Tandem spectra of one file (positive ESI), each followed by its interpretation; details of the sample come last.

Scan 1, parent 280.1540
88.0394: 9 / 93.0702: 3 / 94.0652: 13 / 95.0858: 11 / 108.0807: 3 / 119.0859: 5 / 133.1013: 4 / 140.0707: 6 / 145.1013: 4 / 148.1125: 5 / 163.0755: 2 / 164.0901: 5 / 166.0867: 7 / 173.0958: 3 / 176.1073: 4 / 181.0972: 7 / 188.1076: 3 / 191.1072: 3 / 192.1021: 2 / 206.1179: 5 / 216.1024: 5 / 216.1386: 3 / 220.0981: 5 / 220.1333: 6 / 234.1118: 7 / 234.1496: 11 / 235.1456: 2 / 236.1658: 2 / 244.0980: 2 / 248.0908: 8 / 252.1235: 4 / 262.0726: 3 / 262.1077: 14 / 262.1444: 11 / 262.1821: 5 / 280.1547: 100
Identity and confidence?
Best ion formula, uncertain: C15H22NO4+. A better scan would help confirm this. Elutes at 206 s.

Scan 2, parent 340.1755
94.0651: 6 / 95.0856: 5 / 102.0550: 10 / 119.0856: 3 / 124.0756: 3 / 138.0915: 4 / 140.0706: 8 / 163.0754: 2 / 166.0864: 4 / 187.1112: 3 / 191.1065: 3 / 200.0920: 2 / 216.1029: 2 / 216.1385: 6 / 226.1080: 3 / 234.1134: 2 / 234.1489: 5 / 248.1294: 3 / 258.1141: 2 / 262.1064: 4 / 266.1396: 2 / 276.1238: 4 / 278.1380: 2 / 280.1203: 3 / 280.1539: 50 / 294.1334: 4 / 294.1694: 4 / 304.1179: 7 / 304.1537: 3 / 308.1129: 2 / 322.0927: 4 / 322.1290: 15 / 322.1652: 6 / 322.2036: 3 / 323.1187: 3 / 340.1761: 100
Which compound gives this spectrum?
Peaks explained: 280.1539 C15H22NO4+, 140.0706 C7H10NO2+, 102.0550 C4H8NO2+, 94.0651 C6H8N+. Best ion formula, uncertain: C17H26NO6+. Elutes at 213 s.

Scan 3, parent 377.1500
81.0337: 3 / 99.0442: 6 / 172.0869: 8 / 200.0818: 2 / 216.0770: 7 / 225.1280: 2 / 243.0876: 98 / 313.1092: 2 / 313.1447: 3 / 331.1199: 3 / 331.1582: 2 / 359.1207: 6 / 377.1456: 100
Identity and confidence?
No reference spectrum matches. No formula scored well. By mass alone: 172.0869 C10H10N3+, 99.0442 C5H7O2+. Elutes at 223 s.

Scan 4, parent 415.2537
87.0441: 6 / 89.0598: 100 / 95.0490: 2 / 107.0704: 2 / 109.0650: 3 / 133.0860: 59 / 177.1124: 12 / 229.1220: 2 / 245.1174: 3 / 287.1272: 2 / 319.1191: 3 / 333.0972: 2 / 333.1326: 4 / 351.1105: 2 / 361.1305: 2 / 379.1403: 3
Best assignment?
Assigned ions: 177.1124 C8H17O4+, 89.0598 C4H9O2+, 87.0441 C4H7O2+. [M+H]+ of C18H38O10, probably Nonaethylene glycol, OCCOCCOCCOCCOCCOCCOCCOCCOCCO. Elutes at 228 s.
Chance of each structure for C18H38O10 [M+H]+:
Nonaethylene glycol, OCCOCCOCCOCCOCCOCCOCCOCCOCCO: 0.90
something else: 0.10

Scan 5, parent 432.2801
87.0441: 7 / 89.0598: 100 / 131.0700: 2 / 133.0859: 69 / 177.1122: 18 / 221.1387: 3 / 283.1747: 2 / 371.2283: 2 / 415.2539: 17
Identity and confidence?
Peaks explained: 415.2539 C18H39O10+, 177.1122 C8H17O4+, 89.0598 C4H9O2+. [M+NH4]+ of C18H38O10, probably Nonaethylene glycol, OCCOCCOCCOCCOCCOCCOCCOCCOCCO. Elutes at 226 s.
Chance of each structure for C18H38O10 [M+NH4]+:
Nonaethylene glycol, OCCOCCOCCOCCOCCOCCOCCOCCOCCO: 0.88
something else: 0.12

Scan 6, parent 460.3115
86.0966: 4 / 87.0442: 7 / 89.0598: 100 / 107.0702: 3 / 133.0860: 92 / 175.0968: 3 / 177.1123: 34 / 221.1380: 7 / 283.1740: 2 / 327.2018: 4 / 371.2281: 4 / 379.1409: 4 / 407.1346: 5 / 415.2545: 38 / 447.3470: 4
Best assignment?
Main product ions: 415.2545 C18H39O10+, 177.1123 C8H17O4+, 89.0598 C4H9O2+. Tentatively PEG-10EO, CCOCCOCCOCCOCCOCCOCCOCCOCCOCCO (C20H42O10, [M+NH4]+). Class: Organooxygen compounds. Elutes at 228 s.
Chance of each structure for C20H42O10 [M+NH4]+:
PEG-10EO, CCOCCOCCOCCOCCOCCOCCOCCOCCOCCO: 0.54
something else: 0.46

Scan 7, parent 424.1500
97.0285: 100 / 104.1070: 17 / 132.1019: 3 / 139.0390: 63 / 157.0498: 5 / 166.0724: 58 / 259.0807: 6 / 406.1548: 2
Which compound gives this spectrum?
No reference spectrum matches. No formula scored well. By mass alone: 166.0724 C6H8N5O+, 157.0498 C7H9O4+, 139.0390 C7H7O3+, 104.1070 C5H14NO+, 97.0285 C5H5O2+. Often a marker: 104.1070 (choline); isomers are possible. Elutes at 214 s.

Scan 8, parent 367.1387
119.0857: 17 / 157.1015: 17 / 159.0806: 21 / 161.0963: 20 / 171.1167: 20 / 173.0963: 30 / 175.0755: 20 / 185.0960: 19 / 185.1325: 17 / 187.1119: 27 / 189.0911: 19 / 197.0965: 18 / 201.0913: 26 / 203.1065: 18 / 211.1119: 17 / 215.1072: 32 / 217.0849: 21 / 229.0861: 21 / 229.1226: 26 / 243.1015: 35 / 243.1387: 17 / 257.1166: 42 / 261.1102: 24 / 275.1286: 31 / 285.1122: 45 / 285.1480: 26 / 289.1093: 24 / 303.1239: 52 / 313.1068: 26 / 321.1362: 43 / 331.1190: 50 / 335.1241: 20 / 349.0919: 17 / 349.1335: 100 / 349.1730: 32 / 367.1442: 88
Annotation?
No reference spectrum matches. No formula scored well. Mass differences fit 2 H2O to 331.1190, 3 H2O to 313.1068, CH2O2 + H2O to 303.1239. By mass alone: 171.1167 C13H15+, 157.1015 C12H13+, 119.0857 C9H11+. Elutes at 225 s.

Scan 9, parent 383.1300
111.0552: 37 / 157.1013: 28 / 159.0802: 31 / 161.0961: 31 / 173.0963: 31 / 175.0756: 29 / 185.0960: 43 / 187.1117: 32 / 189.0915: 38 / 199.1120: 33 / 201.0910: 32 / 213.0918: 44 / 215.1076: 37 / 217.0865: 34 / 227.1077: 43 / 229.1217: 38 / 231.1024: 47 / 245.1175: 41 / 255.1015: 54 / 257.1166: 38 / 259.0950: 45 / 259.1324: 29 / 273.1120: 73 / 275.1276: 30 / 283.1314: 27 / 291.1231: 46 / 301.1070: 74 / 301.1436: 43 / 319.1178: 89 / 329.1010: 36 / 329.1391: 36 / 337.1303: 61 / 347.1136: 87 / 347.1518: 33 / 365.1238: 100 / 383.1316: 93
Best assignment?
Reads as calcium adduct ion (CaC18H28O4Cl+). Elutes at 221 s.

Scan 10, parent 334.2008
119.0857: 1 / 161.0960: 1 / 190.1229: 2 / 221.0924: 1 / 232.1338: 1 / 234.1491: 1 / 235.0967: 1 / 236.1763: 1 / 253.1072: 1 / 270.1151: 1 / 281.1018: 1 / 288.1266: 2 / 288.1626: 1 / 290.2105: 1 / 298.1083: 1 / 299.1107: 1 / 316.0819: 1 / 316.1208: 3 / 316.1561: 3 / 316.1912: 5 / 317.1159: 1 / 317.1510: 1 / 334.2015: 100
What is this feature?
Fragment formulas: 316.1912 C19H26NO3+, 235.0967 C13H15O4+, 232.1338 C14H18NO2+, 190.1229 C12H16NO+, 161.0960 C11H13O+, 119.0857 C9H11+. Ion C19H28NO4+, likely [M+H]+ of C19H27NO4; structure open. Elutes at 227 s.

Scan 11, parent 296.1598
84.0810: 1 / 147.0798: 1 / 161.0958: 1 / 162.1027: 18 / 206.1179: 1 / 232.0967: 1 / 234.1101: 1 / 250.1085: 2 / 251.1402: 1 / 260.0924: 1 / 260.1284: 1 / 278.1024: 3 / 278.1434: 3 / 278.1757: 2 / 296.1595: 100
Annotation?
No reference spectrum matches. Candidate ion formulas, none certain: C14H22N3O4+ 0.13. By mass alone: 162.1027 C9H12N3+. Elutes at 211 s.

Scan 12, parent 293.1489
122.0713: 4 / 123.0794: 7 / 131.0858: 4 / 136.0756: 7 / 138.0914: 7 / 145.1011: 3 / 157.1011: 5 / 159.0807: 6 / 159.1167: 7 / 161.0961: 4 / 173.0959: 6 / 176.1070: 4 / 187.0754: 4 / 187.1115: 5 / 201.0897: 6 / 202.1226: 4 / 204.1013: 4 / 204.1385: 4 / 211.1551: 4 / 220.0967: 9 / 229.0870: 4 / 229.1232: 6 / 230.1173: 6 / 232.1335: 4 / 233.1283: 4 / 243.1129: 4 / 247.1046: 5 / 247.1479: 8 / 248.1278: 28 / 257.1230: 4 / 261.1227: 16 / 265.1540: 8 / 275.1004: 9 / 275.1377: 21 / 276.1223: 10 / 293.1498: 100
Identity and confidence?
Fragments: 276.1223 C15H18NO4+, 261.1227 C14H17N2O3+, 248.1278 C14H18NO3+, 220.0967 C12H14NO3+. Ion C15H21N2O4+, likely [M+H]+ of C15H20N2O4; structure open. Elutes at 218 s.
Chance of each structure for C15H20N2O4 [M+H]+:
Bripiodionen, CC(C)C1OC(=C2C(=O)C(CC(N)=O)N=C2O)C=CC1C: 0.06
Epiderstatin, CC1CC(C)C(O)=NC1=CC(=O)CC1CC(=O)N=C(O)C1: 0.05
something else: 0.89

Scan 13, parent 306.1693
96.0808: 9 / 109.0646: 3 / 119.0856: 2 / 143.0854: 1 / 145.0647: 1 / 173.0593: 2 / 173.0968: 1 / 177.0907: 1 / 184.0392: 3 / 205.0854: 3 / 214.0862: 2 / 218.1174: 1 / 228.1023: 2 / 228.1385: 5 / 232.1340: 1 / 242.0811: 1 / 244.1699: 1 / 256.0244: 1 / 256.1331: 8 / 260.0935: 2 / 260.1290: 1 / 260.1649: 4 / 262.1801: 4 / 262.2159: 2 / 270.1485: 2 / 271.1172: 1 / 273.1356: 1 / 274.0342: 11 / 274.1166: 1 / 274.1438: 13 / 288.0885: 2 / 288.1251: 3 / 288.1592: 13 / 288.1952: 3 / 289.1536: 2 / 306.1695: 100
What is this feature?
Fragments: 288.1592 C17H22NO3+, 274.1438 C16H20NO3+, 262.1801 C16H24NO2+, 256.1331 C16H18NO2+, 228.1385 C15H18NO+, 96.0808 C6H10N+. Ion C17H24NO4+, likely [M+H]+ of C17H23NO4; structure open. Elutes at 218 s.

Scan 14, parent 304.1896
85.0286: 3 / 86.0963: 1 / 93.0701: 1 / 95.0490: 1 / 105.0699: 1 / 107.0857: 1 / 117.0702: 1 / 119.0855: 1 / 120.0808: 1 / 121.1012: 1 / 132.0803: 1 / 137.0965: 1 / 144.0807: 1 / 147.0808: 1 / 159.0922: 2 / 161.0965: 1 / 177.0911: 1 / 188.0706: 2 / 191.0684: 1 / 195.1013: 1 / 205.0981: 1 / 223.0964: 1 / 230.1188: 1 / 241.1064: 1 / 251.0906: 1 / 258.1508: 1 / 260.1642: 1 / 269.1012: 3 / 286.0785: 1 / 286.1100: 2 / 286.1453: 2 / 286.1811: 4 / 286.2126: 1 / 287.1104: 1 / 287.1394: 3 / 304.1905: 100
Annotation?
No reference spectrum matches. No formula scored well. By mass alone: 144.0807 C10H10N+, 120.0808 C8H10N+, 93.0701 C7H9+, 86.0963 C5H12N+, 85.0286 C4H5O2+. Often a marker: 120.0808 (phenylalanine immonium), 86.0963 (leucine or isoleucine immonium); isomers are possible. Elutes at 223 s.

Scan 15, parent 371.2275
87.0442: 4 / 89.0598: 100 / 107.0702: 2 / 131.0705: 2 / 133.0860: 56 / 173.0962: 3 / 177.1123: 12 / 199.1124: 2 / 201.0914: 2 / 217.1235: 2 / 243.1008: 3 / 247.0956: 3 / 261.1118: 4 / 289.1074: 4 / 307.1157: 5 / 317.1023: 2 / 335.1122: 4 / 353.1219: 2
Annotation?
Assigned ions: 177.1123 C8H17O4+, 89.0598 C4H9O2+, 87.0442 C4H7O2+. [M+H]+ of C16H34O9, probably Octaethylene glycol, OCCOCCOCCOCCOCCOCCOCCOCCO. Elutes at 213 s.
Chance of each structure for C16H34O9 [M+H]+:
Octaethylene glycol, OCCOCCOCCOCCOCCOCCOCCOCCO: 0.89
something else: 0.11

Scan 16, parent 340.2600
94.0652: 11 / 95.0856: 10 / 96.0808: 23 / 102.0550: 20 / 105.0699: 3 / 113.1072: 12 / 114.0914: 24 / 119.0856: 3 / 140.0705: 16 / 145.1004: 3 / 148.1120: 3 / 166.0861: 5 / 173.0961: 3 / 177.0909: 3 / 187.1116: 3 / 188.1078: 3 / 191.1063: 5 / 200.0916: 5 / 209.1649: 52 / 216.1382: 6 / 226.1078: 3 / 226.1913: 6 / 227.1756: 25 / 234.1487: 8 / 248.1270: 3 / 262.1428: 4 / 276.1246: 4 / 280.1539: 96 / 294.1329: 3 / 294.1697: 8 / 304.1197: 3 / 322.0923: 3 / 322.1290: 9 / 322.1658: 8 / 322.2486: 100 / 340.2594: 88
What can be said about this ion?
Peaks explained: 322.2486 C18H32N3O2+, 227.1756 C12H23N2O2+, 209.1649 C12H21N2O+. Ion C18H34N3O3+, likely [M+H]+ of C18H33N3O3; structure open. Elutes at 218 s.
Chance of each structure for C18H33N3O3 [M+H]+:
O=C1CCCCCNC(=O)CCCCCNC(=O)CCCCCN1: 0.22
something else: 0.78

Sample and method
Source given for the study: environmental samples
Mass spectrometer: Q Exactive
Extract: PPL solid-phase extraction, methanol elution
Latitude and longitude as deposited: 34.85 N, 121.54 W
Material: seawater dissolved organic matter
Method: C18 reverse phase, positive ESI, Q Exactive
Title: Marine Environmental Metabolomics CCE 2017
